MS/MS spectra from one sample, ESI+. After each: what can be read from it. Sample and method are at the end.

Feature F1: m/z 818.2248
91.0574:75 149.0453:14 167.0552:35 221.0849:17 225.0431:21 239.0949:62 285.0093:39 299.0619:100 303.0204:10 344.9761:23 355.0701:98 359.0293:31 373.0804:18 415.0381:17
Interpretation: Likely siloxane background ion. RT = 12.9 min

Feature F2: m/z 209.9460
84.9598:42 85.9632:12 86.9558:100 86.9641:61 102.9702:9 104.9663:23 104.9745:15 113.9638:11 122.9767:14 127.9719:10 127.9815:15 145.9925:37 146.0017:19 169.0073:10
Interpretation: Likely inorganic or metal-containing ion. RT = 13.1 min

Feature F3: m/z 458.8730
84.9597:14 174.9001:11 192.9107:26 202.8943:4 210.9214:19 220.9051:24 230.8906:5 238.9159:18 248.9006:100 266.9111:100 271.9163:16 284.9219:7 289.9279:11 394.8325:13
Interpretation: Likely inorganic or metal-containing ion. RT = 13.2 min

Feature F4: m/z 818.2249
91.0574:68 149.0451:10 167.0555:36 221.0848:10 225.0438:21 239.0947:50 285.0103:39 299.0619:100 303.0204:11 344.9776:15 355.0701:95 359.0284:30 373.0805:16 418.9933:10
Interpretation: Likely siloxane background ion. RT = 11.4 min

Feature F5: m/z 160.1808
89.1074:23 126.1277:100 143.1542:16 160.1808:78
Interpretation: The ion is C8H22N3+. RT = 13.2 min

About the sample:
MS platform: Q Exactive
Run type: blank
Method: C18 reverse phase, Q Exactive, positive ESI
Dataset: Lab ETNP 2017 and 2018
Keywords: DOM, marine metabolomes
